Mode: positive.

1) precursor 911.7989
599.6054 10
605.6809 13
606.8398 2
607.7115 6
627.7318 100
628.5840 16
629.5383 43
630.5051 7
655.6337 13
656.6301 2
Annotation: Ion formula C57H108NaO6+; adduct and structure open. This scan alone may not settle the call. Retention 29.1 min.

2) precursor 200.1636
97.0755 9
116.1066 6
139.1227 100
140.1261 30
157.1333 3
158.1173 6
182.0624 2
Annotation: Best ion formula, uncertain: C11H22NO2+. The call may need more than this one scan. Retention 30.1 min.

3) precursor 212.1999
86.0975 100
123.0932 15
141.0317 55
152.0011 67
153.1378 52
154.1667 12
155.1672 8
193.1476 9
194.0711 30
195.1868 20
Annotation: Best ion formula, uncertain: C13H26NO+. This scan alone may not settle the call. Much of the strong signal is not assigned to this ion. Retention 32.2 min.

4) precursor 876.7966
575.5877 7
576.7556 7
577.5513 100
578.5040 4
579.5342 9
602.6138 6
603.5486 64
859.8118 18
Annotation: Ion formula C55H106NO6+; adduct and structure open. This scan alone may not settle the call. Retention 29.3 min.

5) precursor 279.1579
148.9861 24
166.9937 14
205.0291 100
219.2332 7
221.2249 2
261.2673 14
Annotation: Ion formula C16H23O4+; adduct and structure open. This scan alone may not settle the call. Much of the strong signal is not assigned to this ion. Retention 30.8 min.

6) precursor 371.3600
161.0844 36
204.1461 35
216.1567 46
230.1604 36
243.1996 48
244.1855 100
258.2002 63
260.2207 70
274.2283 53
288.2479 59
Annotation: Formula: undetermined. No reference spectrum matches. Retention 28.9 min.

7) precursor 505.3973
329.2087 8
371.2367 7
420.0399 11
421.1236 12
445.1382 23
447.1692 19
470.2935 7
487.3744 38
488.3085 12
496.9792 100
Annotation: Best ion formula, uncertain: C30H53N2O4+. This scan alone may not settle the call. Much of the strong signal is not assigned to this ion. Retention 31.8 min.

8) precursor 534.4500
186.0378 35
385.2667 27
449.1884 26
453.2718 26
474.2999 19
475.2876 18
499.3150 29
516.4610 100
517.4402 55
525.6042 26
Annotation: Best ion formula, uncertain: C33H60NO4+. This scan alone may not settle the call. Much of the strong signal is not assigned to this ion. Retention 31.3 min.

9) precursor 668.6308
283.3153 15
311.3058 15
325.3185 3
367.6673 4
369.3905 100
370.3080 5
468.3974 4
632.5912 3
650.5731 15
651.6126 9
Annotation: Ion formula C45H82NO2+; adduct and structure open. This scan alone may not settle the call. Much of the strong signal is not assigned to this ion. Retention 29.0 min.

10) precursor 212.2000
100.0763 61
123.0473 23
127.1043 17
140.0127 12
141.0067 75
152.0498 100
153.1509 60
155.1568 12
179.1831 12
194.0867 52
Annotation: Best ion formula, uncertain: C13H26NO+. Much of the strong signal is not assigned to this ion. Retention 30.6 min.

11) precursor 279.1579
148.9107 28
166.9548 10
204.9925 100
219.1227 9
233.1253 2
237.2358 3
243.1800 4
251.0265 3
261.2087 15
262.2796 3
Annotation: Ion formula C16H23O4+; adduct and structure open. This scan alone may not settle the call. Much of the strong signal is not assigned to this ion. Retention 30.4 min.

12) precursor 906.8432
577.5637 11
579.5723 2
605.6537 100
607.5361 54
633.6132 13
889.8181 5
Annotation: Best ion formula, uncertain: C57H112NO6+. This scan alone may not settle the call. Retention 29.2 min.

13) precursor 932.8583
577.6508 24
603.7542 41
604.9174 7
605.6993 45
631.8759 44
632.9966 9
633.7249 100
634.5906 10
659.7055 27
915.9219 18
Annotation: Best ion formula, uncertain: C59H114NO6+. Likely class: Glycerolipids. Retention 29.0 min.

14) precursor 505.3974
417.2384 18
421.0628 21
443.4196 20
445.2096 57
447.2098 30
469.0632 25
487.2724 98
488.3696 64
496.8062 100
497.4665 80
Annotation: Best ion formula, uncertain: C30H53N2O4+. This scan alone may not settle the call. Much of the strong signal is not assigned to this ion. Retention 30.7 min.

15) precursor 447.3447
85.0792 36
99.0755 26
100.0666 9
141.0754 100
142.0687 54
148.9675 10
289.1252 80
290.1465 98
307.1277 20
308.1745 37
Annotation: Best ion formula, uncertain: C28H47O4+. This scan alone may not settle the call. Much of the strong signal is not assigned to this ion. Retention 30.6 min.

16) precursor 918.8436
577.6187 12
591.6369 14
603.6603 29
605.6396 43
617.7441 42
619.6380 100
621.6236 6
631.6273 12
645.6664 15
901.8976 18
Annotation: Best ion formula, uncertain: C58H112NO6+. Retention 28.8 min.

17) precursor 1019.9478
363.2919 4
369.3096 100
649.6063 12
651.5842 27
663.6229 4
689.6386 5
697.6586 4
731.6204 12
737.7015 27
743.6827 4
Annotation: Best ion formula, uncertain: C72H123O2+. This scan alone may not settle the call. Much of the strong signal is not assigned to this ion. Retention 28.9 min.

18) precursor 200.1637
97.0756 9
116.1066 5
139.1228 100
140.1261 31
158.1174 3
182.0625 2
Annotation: Best ion formula, uncertain: C11H22NO2+. The call may need more than this one scan. Retention 31.4 min.

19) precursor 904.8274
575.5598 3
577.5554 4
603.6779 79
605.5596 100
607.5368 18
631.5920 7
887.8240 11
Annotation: Best ion formula, uncertain: C57H110NO6+. Retention 28.6 min.

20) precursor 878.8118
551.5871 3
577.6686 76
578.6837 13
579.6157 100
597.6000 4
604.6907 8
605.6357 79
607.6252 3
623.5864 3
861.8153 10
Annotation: Ion formula C55H108NO6+; adduct and structure open. This scan alone may not settle the call. Retention 28.7 min.

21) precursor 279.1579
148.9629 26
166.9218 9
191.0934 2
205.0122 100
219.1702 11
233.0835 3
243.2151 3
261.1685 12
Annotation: Ion formula C16H23O4+; adduct and structure open. This scan alone may not settle the call. Much of the strong signal is not assigned to this ion. Retention 31.8 min.

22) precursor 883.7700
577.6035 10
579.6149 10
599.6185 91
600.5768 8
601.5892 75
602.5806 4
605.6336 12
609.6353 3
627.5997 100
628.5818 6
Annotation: Ion formula C55H104NaO6+; adduct and structure open. This scan alone may not settle the call. Retention 28.6 min.

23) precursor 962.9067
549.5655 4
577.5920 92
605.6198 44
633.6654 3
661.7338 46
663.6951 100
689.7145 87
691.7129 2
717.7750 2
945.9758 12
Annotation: Best ion formula, uncertain: C61H120NO6+. Retention 30.6 min.

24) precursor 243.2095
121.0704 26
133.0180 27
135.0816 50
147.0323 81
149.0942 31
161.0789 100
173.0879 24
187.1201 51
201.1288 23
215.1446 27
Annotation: Ion formula C18H27+; adduct and structure open. This scan alone may not settle the call. Much of the strong signal is not assigned to this ion. Retention 28.9 min.

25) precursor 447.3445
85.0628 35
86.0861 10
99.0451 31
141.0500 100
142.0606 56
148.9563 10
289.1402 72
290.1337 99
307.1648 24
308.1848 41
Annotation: Ion formula C28H47O4+; adduct and structure open. This scan alone may not settle the call. Much of the strong signal is not assigned to this ion. Retention 29.2 min.

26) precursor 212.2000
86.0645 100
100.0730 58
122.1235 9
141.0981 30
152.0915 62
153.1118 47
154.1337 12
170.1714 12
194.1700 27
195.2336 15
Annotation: Best ion formula, uncertain: C13H26NO+. This scan alone may not settle the call. Much of the strong signal is not assigned to this ion. Retention 29.5 min.

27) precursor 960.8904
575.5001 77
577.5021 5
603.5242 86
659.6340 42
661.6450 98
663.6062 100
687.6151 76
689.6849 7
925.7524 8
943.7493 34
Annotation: Ion formula C61H118NO6+; adduct and structure open. This scan alone may not settle the call. Retention 29.9 min.

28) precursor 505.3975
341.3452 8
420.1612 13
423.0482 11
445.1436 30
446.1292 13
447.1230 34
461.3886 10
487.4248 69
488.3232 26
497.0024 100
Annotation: Best ion formula, uncertain: C30H53N2O4+. This scan alone may not settle the call. Much of the strong signal is not assigned to this ion. Retention 29.5 min.

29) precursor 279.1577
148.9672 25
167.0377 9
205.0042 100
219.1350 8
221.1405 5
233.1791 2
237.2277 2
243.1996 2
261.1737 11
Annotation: Ion formula C16H23O4+; adduct and structure open. This scan alone may not settle the call. Much of the strong signal is not assigned to this ion. Retention 32.3 min.

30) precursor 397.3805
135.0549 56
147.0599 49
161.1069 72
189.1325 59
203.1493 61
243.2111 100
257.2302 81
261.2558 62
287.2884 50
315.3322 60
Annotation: Best ion formula, uncertain: C29H49+. Much of the strong signal is not assigned to this ion. Retention 28.7 min.

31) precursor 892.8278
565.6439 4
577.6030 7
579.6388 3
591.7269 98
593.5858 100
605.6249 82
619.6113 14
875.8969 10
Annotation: Best ion formula, uncertain: C56H110NO6+. Retention 28.6 min.

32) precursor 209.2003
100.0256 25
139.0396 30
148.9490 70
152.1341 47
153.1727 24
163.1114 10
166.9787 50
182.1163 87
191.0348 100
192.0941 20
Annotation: Ion formula C13H25N2+; adduct and structure open. This scan alone may not settle the call. Much of the strong signal is not assigned to this ion. Retention 29.3 min.

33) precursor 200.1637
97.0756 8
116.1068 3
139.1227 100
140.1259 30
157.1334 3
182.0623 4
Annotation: Best ion formula, uncertain: C11H22NO2+. The call may need more than this one scan. Retention 32.1 min.

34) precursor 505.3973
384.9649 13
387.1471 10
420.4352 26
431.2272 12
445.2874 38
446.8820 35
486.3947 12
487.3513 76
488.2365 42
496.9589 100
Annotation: Best ion formula, uncertain: C30H53N2O4+. This scan alone may not settle the call. Much of the strong signal is not assigned to this ion. Retention 29.9 min.

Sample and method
Sample origin: Homo sapiens
Acquired on: LTQ Velos ETD
Material: blood plasma
Clinical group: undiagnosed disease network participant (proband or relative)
Method: LC-MS/MS lipidomics positive mode
Study: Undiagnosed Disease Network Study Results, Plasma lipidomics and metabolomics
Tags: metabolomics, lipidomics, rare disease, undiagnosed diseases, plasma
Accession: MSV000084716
